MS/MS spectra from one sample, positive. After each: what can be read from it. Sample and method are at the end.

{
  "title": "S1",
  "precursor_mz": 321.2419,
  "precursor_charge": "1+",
  "ions": [[79.0544,20.8,"C6H7+"],[81.0699,23.8,"C6H9+"],[93.0698,27.4,"C7H9+"],[95.0855,36.3,"C7H11+"],[97.1010,25.1,"C7H13+"],[105.0697,19.6,"C8H9+"],[107.0855,54.5,"C8H11+"],[109.1010,16.0,"C8H13+"],[119.0854,20.5,"C9H11+"],[121.1012,18.4,"C9H13+"],[125.0960,30.0],[133.1011,26.3,"C10H13+"],[135.1168,23.4,"C10H15+"],[145.1010,20.6,"C11H13+"],[147.1164,19.2,"C11H15+"],[149.0960,46.4,"C10H13O+"],[159.1165,18.2,"C12H15+"],[163.1115,14.8,"C11H15O+"],[217.1432,22.9],[257.1906,16.4,"C18H25O+ loss of C2H8O2"],[275.2004,100.0,"C18H27O2+ loss of C2H6O"],[321.2421,40.2,"C20H33O3+ precursor"]]
}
Tentatively the lipid FA 18:4;O ethyl ester (C20H32O3, [M+H]+). Confidence 0.69. RT = 339 s

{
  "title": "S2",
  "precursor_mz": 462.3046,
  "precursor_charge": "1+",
  "ions": [[81.0700,7.5,"C6H9+"],[83.0855,11.9,"C6H11+"],[91.0542,5.5,"C7H7+"],[93.0696,7.0,"C7H9+"],[95.0856,6.2,"C7H11+"],[97.1011,28.6,"C7H13+"],[107.0855,21.4,"C8H11+"],[109.1012,56.1,"C8H13+"],[111.0803,5.0,"C7H11O+"],[125.0960,53.5],[135.0801,13.1],[137.0957,6.4,"C9H13O+"],[153.0911,16.3,"C9H13O2+"],[155.1061,12.6,"C9H15O2+"],[171.1012,8.8,"C9H15O3+"],[173.1171,21.6,"C9H17O3+"],[189.1122,25.8,"C9H17O4+"],[217.1436,27.7,"C11H21O4+"],[227.1275,31.7,"C12H19O4+"],[229.1434,49.2,"C12H21O4+"],[273.1692,33.2,"C14H25O5+"],[427.2684,100.0,"C23H39O7+ loss of H2O + NH3"]]
}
Likely formula C23H40O8 ([M+NH4]+, ion C23H44NO8+). Confidence 0.80. RT = 340 s

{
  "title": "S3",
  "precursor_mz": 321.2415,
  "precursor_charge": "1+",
  "ions": [[79.0543,19.2,"C6H7+"],[81.0699,24.8,"C6H9+"],[93.0697,29.2,"C7H9+"],[95.0854,35.4,"C7H11+"],[97.1012,28.5,"C7H13+"],[105.0696,24.3,"C8H9+"],[107.0854,60.7,"C8H11+"],[109.1012,22.1,"C8H13+"],[119.0855,19.6,"C9H11+"],[121.1010,16.1,"C9H13+"],[125.0959,32.2],[131.0854,16.7,"C10H11+"],[133.1010,24.0,"C10H13+"],[135.0803,15.1],[135.1165,23.5,"C10H15+"],[147.1165,26.3,"C11H15+"],[149.0959,53.6,"C10H13O+"],[151.1115,19.3,"C10H15O+"],[163.1113,19.0,"C11H15O+"],[217.1434,23.8],[275.2003,100.0,"C18H27O2+ loss of C2H6O"],[321.2421,56.0,"C20H33O3+ precursor"]]
}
Tentatively the lipid FA 18:4;O ethyl ester (C20H32O3, [M+H]+). Confidence 0.69. RT = 344 s

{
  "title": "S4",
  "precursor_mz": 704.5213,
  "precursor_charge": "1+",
  "ions": [[83.0855,11.6,"C6H11+"],[85.1011,18.3,"C6H13+"],[87.0442,9.9,"C4H7O2+"],[89.0597,100.0],[95.0855,8.8,"C7H11+"],[97.1011,15.1,"C7H13+"],[107.0853,9.2,"C8H11+"],[109.1012,8.2,"C8H13+"],[111.0801,7.1,"C7H11O+"],[121.1011,9.1,"C9H13+"],[125.0957,22.5],[133.0858,35.3],[153.0907,9.4,"C9H13O2+"],[177.1118,14.7],[181.1223,9.4,"C11H17O2+"],[189.1122,18.7,"C9H17O4+"],[191.1064,9.8,"C12H15O2+"],[227.1271,41.1,"C12H19O4+"],[245.1378,11.9,"C12H21O5+"],[397.2216,10.0],[499.2916,11.9],[669.3820,8.4]]
}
Tentative composition C38H75NO8P+. The call may need more than this one scan. Confidence 0.71. RT = 352 s

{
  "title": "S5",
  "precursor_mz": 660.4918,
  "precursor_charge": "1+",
  "ions": [[83.0853,6.9,"C6H11+"],[85.1011,17.0,"C6H13+"],[87.0435,8.8,"C4H7O2+"],[89.0597,100.0,"C4H9O2+"],[93.0697,6.9,"C7H9+"],[95.0489,5.7,"C6H7O+"],[95.0854,6.8,"C7H11+"],[97.1010,9.4,"C7H13+"],[117.0904,6.5,"C6H13O2+"],[125.0960,7.3],[133.0857,44.2,"C6H13O3+"],[177.1119,10.2,"C8H17O4+"],[189.1108,6.2],[229.2157,5.8,"C14H29O2+"],[285.9994,5.4],[464.6620,5.4]]
}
[M+NH4]+ of C32H66O12; a weak lead is CCCCCCCCCCOCCOCCOCCOCCOCCOCCOCCOCCOCCOCCOCCO or something close to it. Likely class: Organooxygen compounds. Confidence 0.57. RT = 352 s.
Structure candidates for C32H66O12 [M+NH4]+, most likely first: CCCCCCCCCCOCCOCCOCCOCCOCCOCCOCCOCCOCCOCCOCCO 57% | none of these 43%

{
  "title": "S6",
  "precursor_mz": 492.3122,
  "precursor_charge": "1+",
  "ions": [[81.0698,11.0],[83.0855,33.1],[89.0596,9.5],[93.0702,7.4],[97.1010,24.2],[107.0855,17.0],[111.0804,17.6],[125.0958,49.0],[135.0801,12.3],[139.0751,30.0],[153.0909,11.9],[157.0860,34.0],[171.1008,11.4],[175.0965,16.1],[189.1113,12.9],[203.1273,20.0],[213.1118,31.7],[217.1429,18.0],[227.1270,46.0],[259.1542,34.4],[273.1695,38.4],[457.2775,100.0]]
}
Fragments with one fitting formula: 157.0860 C8H13O3+, 153.0909 C9H13O2+, 111.0804 C7H11O+, 107.0855 C8H11+, 97.1010 C7H13+, 93.0702 C7H9+, 89.0596 C4H9O2+, 83.0855 C6H11+, 81.0698 C6H9+. Tentative formulas, best first: C28H46NO4S+ (88% of fragment height). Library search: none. RT = 358 s

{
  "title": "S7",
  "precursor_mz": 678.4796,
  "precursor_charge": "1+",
  "ions": [[85.1012,28.4,"C6H13+"],[87.0439,19.7,"C4H7O2+"],[89.0596,100.0,"C4H9O2+"],[93.0698,6.8,"C7H9+"],[97.1012,5.4,"C7H13+"],[119.0849,5.4,"C9H11+"],[121.0647,22.6,"C8H9O+"],[121.1010,5.4,"C9H13+"],[125.0960,7.9],[133.0858,53.9,"C6H13O3+"],[135.0803,5.2],[147.0804,15.3,"C10H11O+"],[149.0959,9.2,"C10H13O+"],[163.1111,5.5,"C11H15O+"],[165.0904,9.9,"C10H13O2+"],[175.0972,5.0,"C8H15O4+"],[177.1120,13.7,"C8H17O4+"],[184.0729,8.4],[247.2056,33.4,"C17H27O+"],[291.2315,25.0,"C19H31O2+"],[661.4492,7.6,"C35H65O11+ loss of NH3"],[678.4756,5.3,"C35H68NO11+ precursor"]]
}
[M+NH4]+ of C35H64O11; a weak lead is CCCCCCCCCc1ccc(OCCOCCOCCOCCOCCOCCOCCOCCOCCOCCO)cc1 or something close to it. Confidence 0.52. RT = 380 s.
Structure candidates for C35H64O11 [M+NH4]+, most likely first: CCCCCCCCCc1ccc(OCCOCCOCCOCCOCCOCCOCCOCCOCCOCCO)cc1 17% | CCCCCCC(C)(C)c1ccc(OCCOCCOCCOCCOCCOCCOCCOCCOCCOCCO)cc1 14% | CC(C)CC(C)CC(C)c1ccc(OCCOCCOCCOCCOCCOCCOCCOCCOCCOCCO)cc1 6% | none of these 63%

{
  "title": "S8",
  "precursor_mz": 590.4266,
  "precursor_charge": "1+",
  "ions": [[85.1012,22.8,"C6H13+"],[87.0441,10.4,"C4H7O2+"],[89.0597,100.0],[91.0541,4.7,"C7H7+"],[93.0696,7.6,"C7H9+"],[95.0853,4.1,"C7H11+"],[121.0646,34.0,"C8H9O+"],[131.0703,4.3,"C6H11O3+"],[133.0857,51.2],[135.0802,7.5],[147.0804,14.2,"C10H11O+"],[149.0960,5.7,"C10H13O+"],[163.1115,5.3,"C11H15O+"],[165.0908,17.3,"C10H13O2+"],[177.1121,14.9],[209.1172,4.8,"C12H17O3+"],[247.2053,30.3,"C17H27O+"],[291.2311,34.9,"C19H31O2+"],[335.2572,6.2],[447.2573,10.4,"C22H39O9+"],[573.3992,17.7,"C31H57O9+ loss of NH3"]]
}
[M+NH4]+ of C31H56O9; a weak lead is CCCCCCCCCc1ccc(OCCOCCOCCOCCOCCOCCOCCOCCO)cc1 or something close to it. Confidence 0.52. RT = 383 s.
Structure candidates for C31H56O9 [M+NH4]+, most likely first: CCCCCCCCCc1ccc(OCCOCCOCCOCCOCCOCCOCCOCCO)cc1 30% | CCCCCCC(C)(C)c1ccc(OCCOCCOCCOCCOCCOCCOCCOCCO)cc1 20% | none of these 50%

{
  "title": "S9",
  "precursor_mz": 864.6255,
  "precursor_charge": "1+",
  "ions": [[83.0855,4.3,"C6H11+"],[85.1012,71.6,"C6H13+"],[87.0440,22.4,"C4H7O2+"],[89.0597,100.0,"C4H9O2+"],[97.1012,5.6,"C7H13+"],[99.1166,7.3,"C7H15+"],[117.0908,6.0,"C6H13O2+"],[131.0700,4.8,"C6H11O3+"],[133.0857,53.7,"C6H13O3+"],[141.1638,6.6,"C10H21+"],[177.1118,12.6,"C8H17O4+"]]
}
Likely formula C42H86O16 ([M+NH4]+, ion C42H90NO16+). Likely class: Organooxygen compounds. This scan alone may not settle the call. Confidence 0.85. RT = 383 s.
Structure candidates for C42H86O16 [M+NH4]+, most likely first: CCCCCCCCCCCCOCCOCCOCCOCCOCCOCCOCCOCCOCCOCCOCCOCCOCCOCCOCCO 30% | none of these 70%

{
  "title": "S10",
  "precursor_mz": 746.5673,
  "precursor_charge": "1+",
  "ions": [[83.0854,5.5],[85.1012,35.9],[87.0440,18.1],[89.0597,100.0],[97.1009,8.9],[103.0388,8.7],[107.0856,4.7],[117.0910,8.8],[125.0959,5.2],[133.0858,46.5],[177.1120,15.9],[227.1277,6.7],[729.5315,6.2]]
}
Fragments with one fitting formula: 133.0858 C6H13O3+, 117.0910 C6H13O2+, 103.0388 C4H7O3+, 97.1009 C7H13+, 89.0597 C4H9O2+, 87.0440 C4H7O2+, 85.1012 C6H13+, 83.0854 C6H11+. Commonly read as 133.0858 (polyethylene glycol unit), 89.0597 (polyethylene glycol unit), though other structures fit. No formula scored well. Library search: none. RT = 387 s

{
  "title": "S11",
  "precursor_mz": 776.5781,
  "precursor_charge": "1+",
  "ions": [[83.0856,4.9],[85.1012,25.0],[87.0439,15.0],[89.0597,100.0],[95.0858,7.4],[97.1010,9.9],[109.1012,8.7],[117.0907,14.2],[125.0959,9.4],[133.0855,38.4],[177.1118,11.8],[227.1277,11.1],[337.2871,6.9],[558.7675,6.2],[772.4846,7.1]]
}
Fragments with one fitting formula: 133.0855 C6H13O3+, 117.0907 C6H13O2+, 109.1012 C8H13+, 97.1010 C7H13+, 95.0858 C7H11+, 89.0597 C4H9O2+, 87.0439 C4H7O2+, 85.1012 C6H13+. Commonly read as 133.0855 (polyethylene glycol unit), 89.0597 (polyethylene glycol unit), though other structures fit. No formula scored well. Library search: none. RT = 388 s

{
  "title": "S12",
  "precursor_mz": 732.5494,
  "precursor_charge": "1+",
  "ions": [[85.1011,27.4,"C6H13+"],[87.0441,10.2,"C4H7O2+"],[89.0597,100.0,"C4H9O2+"],[97.1011,4.4,"C7H13+"],[117.0905,8.4,"C6H13O2+"],[125.0961,4.6],[133.0858,41.0,"C6H13O3+"],[177.1123,14.6,"C8H17O4+"],[189.1118,4.4,"C9H17O4+"],[732.5455,4.7,"C36H78NO13+ precursor"]]
}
[M+NH4]+ of C36H74O13; a weak lead is CCCCCCCCCCCCOCCOCCOCCOCCOCCOCCOCCOCCOCCOCCOCCOCCO or something close to it. Likely class: Organooxygen compounds. Confidence 0.54. RT = 389 s.
Structure candidates for C36H74O13 [M+NH4]+, most likely first: CCCCCCCCCCCCOCCOCCOCCOCCOCCOCCOCCOCCOCCOCCOCCOCCO 54% | none of these 46%

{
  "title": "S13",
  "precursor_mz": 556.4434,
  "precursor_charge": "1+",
  "ions": [[83.0856,7.5,"C6H11+"],[85.1012,100.0,"C6H13+"],[87.0440,7.8,"C4H7O2+"],[89.0597,81.0,"C4H9O2+"],[97.1011,4.7,"C7H13+"],[99.1167,8.5,"C7H15+"],[101.0959,4.0,"C6H13O+"],[117.0909,8.3,"C6H13O2+"],[133.0858,49.0,"C6H13O3+"],[141.1635,10.5,"C10H21+"],[177.1120,15.7,"C8H17O4+"],[283.1748,18.6,"C12H27O7+"],[341.2165,6.8,"C15H33O8+"]]
}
[M+NH4]+ of C28H58O9; a weak lead is Octaethylene glycol monododecyl ether, CCCCCCCCCCCCOCCOCCOCCOCCOCCOCCOCCOCCO or something close to it. Confidence 0.56. RT = 389 s.
Structure candidates for C28H58O9 [M+NH4]+, most likely first: Octaethylene glycol monododecyl ether, CCCCCCCCCCCCOCCOCCOCCOCCOCCOCCOCCOCCO 56% | none of these 44%

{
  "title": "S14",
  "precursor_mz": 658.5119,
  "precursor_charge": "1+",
  "ions": [[85.1012,34.2,"C6H13+"],[87.0441,12.4,"C4H7O2+"],[89.0596,100.0,"C4H9O2+"],[103.0388,4.1,"C4H7O3+"],[111.1167,5.3,"C8H15+"],[117.0910,7.3,"C6H13O2+"],[133.0858,62.1,"C6H13O3+"],[177.1120,19.0,"C8H17O4+"],[315.2890,4.5,"C19H39O3+"],[641.4843,10.7,"C33H69O11+ loss of NH3"],[658.5102,6.2,"C33H72NO11+ precursor"]]
}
[M+NH4]+ of C33H68O11; a weak lead is C13-Alcohol-10-ethoxylate, CCCCCCCCCCCCCOCCOCCOCCOCCOCCOCCOCCOCCOCCOCCO or something close to it. Confidence 0.52. RT = 390 s.
Structure candidates for C33H68O11 [M+NH4]+, most likely first: C13-Alcohol-10-ethoxylate, CCCCCCCCCCCCCOCCOCCOCCOCCOCCOCCOCCOCCOCCOCCO 41% | CC(C)CCCCCCCCCCOCCOCCOCCOCCOCCOCCOCCOCCOCCOCCO 5% | none of these 54%

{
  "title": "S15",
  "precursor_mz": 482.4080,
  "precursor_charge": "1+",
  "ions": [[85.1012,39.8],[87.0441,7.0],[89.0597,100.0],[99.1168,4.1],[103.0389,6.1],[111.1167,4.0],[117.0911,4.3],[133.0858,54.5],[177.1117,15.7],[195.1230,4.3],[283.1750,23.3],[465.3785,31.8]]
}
Fragments with one fitting formula: 133.0858 C6H13O3+, 103.0389 C4H7O3+, 89.0597 C4H9O2+, 87.0441 C4H7O2+, 85.1012 C6H13+. Commonly read as 133.0858 (polyethylene glycol unit), 89.0597 (polyethylene glycol unit), though other structures fit. No formula scored well. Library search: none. RT = 393 s

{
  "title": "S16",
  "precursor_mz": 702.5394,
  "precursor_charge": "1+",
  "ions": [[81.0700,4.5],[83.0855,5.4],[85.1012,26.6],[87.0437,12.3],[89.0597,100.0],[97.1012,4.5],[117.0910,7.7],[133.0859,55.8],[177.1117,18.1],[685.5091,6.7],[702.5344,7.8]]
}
Fragments with one fitting formula: 133.0859 C6H13O3+, 117.0910 C6H13O2+, 89.0597 C4H9O2+, 87.0437 C4H7O2+, 85.1012 C6H13+, 83.0855 C6H11+. Commonly read as 133.0859 (polyethylene glycol unit), 89.0597 (polyethylene glycol unit), though other structures fit. No formula scored well. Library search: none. RT = 393 s

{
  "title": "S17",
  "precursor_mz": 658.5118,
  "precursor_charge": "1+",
  "ions": [[85.1012,21.2,"C6H13+"],[87.0440,9.0,"C4H7O2+"],[89.0596,100.0,"C4H9O2+"],[117.0908,6.3,"C6H13O2+"],[133.0858,57.8,"C6H13O3+"],[177.1121,17.2,"C8H17O4+"],[641.4814,9.5,"C33H69O11+ loss of NH3"],[658.5089,6.2,"C33H72NO11+ precursor"]]
}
[M+NH4]+ of C33H68O11; a weak lead is C13-Alcohol-10-ethoxylate, CCCCCCCCCCCCCOCCOCCOCCOCCOCCOCCOCCOCCOCCOCCO or something close to it. Likely class: Organooxygen compounds. Confidence 0.52. RT = 396 s.
Structure candidates for C33H68O11 [M+NH4]+, most likely first: C13-Alcohol-10-ethoxylate, CCCCCCCCCCCCCOCCOCCOCCOCCOCCOCCOCCOCCOCCOCCO 41% | CC(C)CCCCCCCCCCOCCOCCOCCOCCOCCOCCOCCOCCOCCOCCO 5% | none of these 54%

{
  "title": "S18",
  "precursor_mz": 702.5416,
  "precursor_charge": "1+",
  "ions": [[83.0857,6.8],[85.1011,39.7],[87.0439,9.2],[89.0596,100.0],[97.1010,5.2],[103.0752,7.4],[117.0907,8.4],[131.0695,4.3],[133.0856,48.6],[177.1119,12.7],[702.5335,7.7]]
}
Fragments with one fitting formula: 133.0856 C6H13O3+, 117.0907 C6H13O2+, 103.0752 C5H11O2+, 97.1010 C7H13+, 89.0596 C4H9O2+, 87.0439 C4H7O2+, 85.1011 C6H13+, 83.0857 C6H11+. Commonly read as 133.0856 (polyethylene glycol unit), 89.0596 (polyethylene glycol unit), though other structures fit. No formula scored well. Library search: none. RT = 400 s

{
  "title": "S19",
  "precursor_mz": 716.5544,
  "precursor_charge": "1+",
  "ions": [[83.0854,11.1,"C6H11+"],[85.1011,100.0,"C6H13+"],[86.8717,5.6],[87.0438,11.0,"C4H7O2+"],[89.0597,65.3,"C4H9O2+"],[97.1012,11.4,"C7H13+"],[99.1165,12.2,"C7H15+"],[117.0907,30.5,"C6H13O2+"],[133.0857,40.1,"C6H13O3+"],[141.1636,11.5,"C10H21+"],[177.1120,13.7,"C8H17O4+"],[189.8703,5.3],[199.2044,8.1,"C13H27O+"],[227.1263,5.7],[257.2471,7.2,"C16H33O2+"],[283.2635,7.9,"C18H35O2+"],[290.7597,5.6],[327.2020,8.5,"C14H31O8+"],[366.8456,6.0],[380.2831,6.8]]
}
Likely formula C36H74O12 ([M+NH4]+, ion C36H78NO12+). Likely class: Organooxygen compounds. Confidence 0.79. RT = 425 s.
Structure candidates for C36H74O12 [M+NH4]+, most likely first: CCCCCCCCCCOCC(C)OCC(C)OCC(C)OCC(C)OCCOCCOCCOCCOCCOCCOCCO (in silico) 18% | none of these 82%

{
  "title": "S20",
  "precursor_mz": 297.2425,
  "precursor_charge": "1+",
  "ions": [[79.0542,15.6,"C6H7+"],[81.0699,36.8,"C6H9+"],[83.0856,11.4,"C6H11+"],[85.1011,8.9,"C6H13+"],[93.0697,43.1,"C7H9+"],[95.0852,31.6,"C7H11+"],[97.1011,12.2,"C7H13+"],[107.0851,28.0,"C8H11+"],[109.1011,33.1,"C8H13+"],[119.0857,9.7,"C9H11+"],[121.1009,100.0,"C9H13+"],[123.1163,21.4,"C9H15+"],[125.0958,11.6],[131.0854,11.5,"C10H11+"],[135.1166,41.7,"C10H15+"],[145.1008,10.1,"C11H13+"],[149.1322,20.4,"C11H17+"],[205.1949,67.8,"C15H25+ loss of C3H8O3"],[215.1792,20.7,"C16H23+ loss of C2H10O3"],[233.1892,22.1,"C16H25O+ loss of C2H8O2"],[251.2000,17.0,"C16H27O2+ loss of C2H6O"],[256.2621,10.3]]
}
Likely formula C18H32O3 ([M+H]+, ion C18H33O3+). Confidence 0.81. RT = 425 s

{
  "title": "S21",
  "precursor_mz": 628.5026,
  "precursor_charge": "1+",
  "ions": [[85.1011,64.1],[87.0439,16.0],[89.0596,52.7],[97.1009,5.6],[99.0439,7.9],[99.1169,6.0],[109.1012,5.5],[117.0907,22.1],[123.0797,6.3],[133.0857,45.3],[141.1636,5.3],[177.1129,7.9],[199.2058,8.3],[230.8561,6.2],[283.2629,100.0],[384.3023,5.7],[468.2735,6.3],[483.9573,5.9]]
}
Fragments with one fitting formula: 141.1636 C10H21+, 133.0857 C6H13O3+, 117.0907 C6H13O2+, 109.1012 C8H13+, 99.1169 C7H15+, 99.0439 C5H7O2+, 97.1009 C7H13+, 89.0596 C4H9O2+, 87.0439 C4H7O2+, 85.1011 C6H13+. Commonly read as 133.0857 (polyethylene glycol unit), 89.0596 (polyethylene glycol unit), though other structures fit. No formula scored well. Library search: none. RT = 428 s

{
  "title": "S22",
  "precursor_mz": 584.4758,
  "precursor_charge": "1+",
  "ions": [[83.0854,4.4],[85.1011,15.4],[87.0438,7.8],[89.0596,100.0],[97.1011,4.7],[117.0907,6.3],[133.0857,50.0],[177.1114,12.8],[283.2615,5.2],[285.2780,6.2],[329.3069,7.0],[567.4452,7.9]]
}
Fragments with one fitting formula: 133.0857 C6H13O3+, 117.0907 C6H13O2+, 89.0596 C4H9O2+, 87.0438 C4H7O2+, 85.1011 C6H13+. Commonly read as 133.0857 (polyethylene glycol unit), 89.0596 (polyethylene glycol unit), though other structures fit. No formula scored well. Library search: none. RT = 434 s

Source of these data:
Source given for the study: Homo sapiens
Acquired on: Q Exactive
Study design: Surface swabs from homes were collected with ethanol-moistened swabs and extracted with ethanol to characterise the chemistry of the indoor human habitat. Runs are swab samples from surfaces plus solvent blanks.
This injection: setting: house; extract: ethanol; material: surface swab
Title: Homechem LCMS data
Tags: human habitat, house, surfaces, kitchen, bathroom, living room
